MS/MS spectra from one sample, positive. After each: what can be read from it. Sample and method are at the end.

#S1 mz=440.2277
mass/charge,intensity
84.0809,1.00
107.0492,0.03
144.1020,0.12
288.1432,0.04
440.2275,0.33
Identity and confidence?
Small ions: 144.1020 C7H14NO2+, 84.0809 C5H10N+. Ranked ion formulas (unconfirmed): C22H34NO8+, score 0.88. Eluted at 8.1 min.

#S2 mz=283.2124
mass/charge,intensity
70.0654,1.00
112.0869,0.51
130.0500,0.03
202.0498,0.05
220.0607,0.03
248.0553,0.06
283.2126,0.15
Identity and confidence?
Small ions: 112.0869 C5H10N3+, 70.0654 C4H8N+. Ranked ion formulas (unconfirmed): C14H27N4O2+, score 0.46. Eluted at 8.1 min.

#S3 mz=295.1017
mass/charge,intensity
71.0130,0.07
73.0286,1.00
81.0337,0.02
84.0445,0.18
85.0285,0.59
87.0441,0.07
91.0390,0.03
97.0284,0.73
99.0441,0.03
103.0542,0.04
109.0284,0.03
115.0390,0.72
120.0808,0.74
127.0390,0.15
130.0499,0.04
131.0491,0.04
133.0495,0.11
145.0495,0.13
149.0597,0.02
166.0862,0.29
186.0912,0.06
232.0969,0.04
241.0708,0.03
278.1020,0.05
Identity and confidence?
Losses from the precursor: C6H10O5 to 133.0495, C6H12O6 to 115.0390. Small ions: 127.0390 C6H7O3+, 115.0390 C5H7O3+, 97.0284 C5H5O2+, 87.0441 C4H7O2+, 85.0285 C4H5O2+, 84.0445 C4H6NO+, 73.0286 C3H5O2+, 71.0130 C3H3O2+. Eluted at 8.2 min.

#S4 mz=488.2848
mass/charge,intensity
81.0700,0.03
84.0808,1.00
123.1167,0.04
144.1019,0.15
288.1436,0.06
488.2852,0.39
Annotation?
Ranked ion formulas (unconfirmed): C24H42NO9+, score 0.87. Assuming C24H42NO9+: fragment formulas: 288.1436 C13H22NO6+, 123.1167 C9H15+. Eluted at 8.3 min.

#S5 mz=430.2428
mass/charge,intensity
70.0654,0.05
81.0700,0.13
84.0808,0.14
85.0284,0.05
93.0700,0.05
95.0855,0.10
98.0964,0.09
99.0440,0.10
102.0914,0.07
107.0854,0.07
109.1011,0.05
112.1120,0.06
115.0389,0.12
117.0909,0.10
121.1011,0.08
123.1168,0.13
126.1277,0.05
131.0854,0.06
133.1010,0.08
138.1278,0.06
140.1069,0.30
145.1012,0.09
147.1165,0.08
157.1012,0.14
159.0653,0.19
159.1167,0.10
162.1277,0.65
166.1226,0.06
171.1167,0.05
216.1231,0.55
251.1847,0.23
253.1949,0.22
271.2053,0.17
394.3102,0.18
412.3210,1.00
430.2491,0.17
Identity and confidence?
Ion formula C21H36NO8+; adduct and structure open. This scan alone may not settle the call. Eluted at 8.3 min.
Peak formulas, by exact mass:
70.0654: C4H8N+
81.0700: C6H9+
84.0808: C5H10N+
85.0284: C4H5O2+
93.0700: C7H9+
95.0855: C7H11+
98.0964: C6H12N+
99.0440: C5H7O2+
102.0914: C5H12NO+
107.0854: C8H11+
109.1011: C8H13+
112.1120: C7H14N+
115.0389: C5H7O3+
117.0909: C6H13O2+
123.1168: C9H15+
126.1277: C8H16N+
131.0854: C10H11+
133.1010: C10H13+
138.1278: C9H16N+
140.1069: C8H14NO+
145.1012: C11H13+
147.1165: C11H15+
157.1012: C12H13+
159.0653: C7H11O4+
159.1167: C12H15+
162.1277: C11H16N+
166.1226: C10H16NO+
171.1167: C13H15+
216.1231: C10H18NO4+
251.1847: C12H27O5+
253.1949: C19H25+
271.2053: C19H27O+

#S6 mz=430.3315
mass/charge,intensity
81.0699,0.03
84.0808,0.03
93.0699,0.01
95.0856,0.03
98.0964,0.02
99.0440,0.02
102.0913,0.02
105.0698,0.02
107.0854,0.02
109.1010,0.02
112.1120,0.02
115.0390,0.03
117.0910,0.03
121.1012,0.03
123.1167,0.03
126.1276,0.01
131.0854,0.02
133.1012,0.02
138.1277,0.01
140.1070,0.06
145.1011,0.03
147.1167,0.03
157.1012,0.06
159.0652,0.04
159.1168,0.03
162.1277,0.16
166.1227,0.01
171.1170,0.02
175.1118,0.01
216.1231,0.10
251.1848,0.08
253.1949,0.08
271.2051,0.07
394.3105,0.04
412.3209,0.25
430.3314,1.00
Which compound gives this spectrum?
Ion C27H44NO3+, likely [M+H]+ of C27H43NO3; structure open. Likely class: Steroids and steroid derivatives. Eluted at 8.3 min.
Peak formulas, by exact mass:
81.0699: C6H9+
84.0808: C5H10N+
93.0699: C7H9+
95.0856: C7H11+
98.0964: C6H12N+
99.0440: C5H7O2+
102.0913: C5H12NO+
105.0698: C8H9+
107.0854: C8H11+
109.1010: C8H13+
112.1120: C7H14N+
115.0390: C5H7O3+
117.0910: C6H13O2+
123.1167: C9H15+
126.1276: C8H16N+
131.0854: C10H11+
133.1012: C10H13+
138.1277: C9H16N+
140.1070: C8H14NO+
145.1011: C11H13+
147.1167: C11H15+
157.1012: C12H13+
159.1168: C12H15+
162.1277: C11H16N+
166.1227: C10H16NO+
171.1170: C13H15+
175.1118: C12H15O+
253.1949: C19H25+
271.2051: C19H27O+
394.3105: C27H40NO+ loss of 2 H2O
412.3209: C27H42NO2+ loss of H2O
430.3314: precursor

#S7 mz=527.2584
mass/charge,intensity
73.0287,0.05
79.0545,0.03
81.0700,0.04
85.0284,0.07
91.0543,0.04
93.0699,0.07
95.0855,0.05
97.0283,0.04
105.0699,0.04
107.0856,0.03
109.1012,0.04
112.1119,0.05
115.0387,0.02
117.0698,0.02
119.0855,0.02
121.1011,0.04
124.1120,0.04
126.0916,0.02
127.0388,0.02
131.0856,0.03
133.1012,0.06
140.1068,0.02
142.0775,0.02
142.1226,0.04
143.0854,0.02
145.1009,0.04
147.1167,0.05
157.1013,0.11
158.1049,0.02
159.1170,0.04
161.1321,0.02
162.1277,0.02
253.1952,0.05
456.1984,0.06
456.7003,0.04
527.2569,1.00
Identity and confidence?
Small ions: 162.1277 C11H16N+, 161.1321 C12H17+, 159.1170 C12H15+, 157.1013 C12H13+, 147.1167 C11H15+, 145.1009 C11H13+, 143.0854 C11H11+, 142.1226 C8H16NO+, 133.1012 C10H13+, 131.0856 C10H11+, 127.0388 C6H7O3+, 126.0916 C7H12NO+, 124.1120 C8H14N+, 119.0855 C9H11+, 117.0698 C9H9+, 115.0387 C5H7O3+, 112.1119 C7H14N+, 109.1012 C8H13+, 107.0856 C8H11+, 105.0699 C8H9+, 97.0283 C5H5O2+, 95.0855 C7H11+, 93.0699 C7H9+, 91.0543 C7H7+, 85.0284 C4H5O2+, 81.0700 C6H9+, 79.0545 C6H7+, 73.0287 C3H5O2+. Ranked ion formulas (unconfirmed): C25H39N2O10+, score 0.14. Eluted at 8.3 min.

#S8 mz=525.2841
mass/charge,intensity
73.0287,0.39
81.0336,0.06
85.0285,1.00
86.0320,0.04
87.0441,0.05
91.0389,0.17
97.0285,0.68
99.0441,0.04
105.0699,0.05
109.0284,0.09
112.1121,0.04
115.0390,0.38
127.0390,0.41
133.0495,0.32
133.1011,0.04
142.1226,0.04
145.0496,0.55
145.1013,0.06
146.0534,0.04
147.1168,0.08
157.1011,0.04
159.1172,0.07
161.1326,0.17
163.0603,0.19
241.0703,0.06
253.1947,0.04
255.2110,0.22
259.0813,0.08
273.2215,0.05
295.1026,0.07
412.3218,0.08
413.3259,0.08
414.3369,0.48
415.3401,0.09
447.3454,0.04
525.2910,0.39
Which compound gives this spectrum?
Ranked ion formulas (unconfirmed): C31H41O7+, score 0.61. Assuming C31H41O7+: fragments: 273.2215 C19H29O+, 259.0813 C11H15O7+, 255.2110 C19H27+, 253.1947 C19H25+, 241.0703 C11H13O6+, 163.0603 C6H11O5+, 161.1326 C12H17+, 159.1172 C12H15+, 147.1168 C11H15+, 145.1013 C11H13+, 145.0496 C6H9O4+, 133.1011 C10H13+, 133.0495 C5H9O4+, 127.0390 C6H7O3+, 115.0390 C5H7O3+, 109.0284 C6H5O2+, 105.0699 C8H9+, 99.0441 C5H7O2+, 97.0285 C5H5O2+, 91.0389 C3H7O3+, 87.0441 C4H7O2+, 85.0285 C4H5O2+, 81.0336 C5H5O+, 73.0287 C3H5O2+. Eluted at 8.4 min.

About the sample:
Organism or sample type: Solanum lycopersicum
Acquired on: Q Exactive
Run details: extract: methanol-water (1:1); material: Seedling; time: 48h; method: Scherzo column, positive ESI, Q Exactive
Data set: Tomato Endophyte Positive Mode
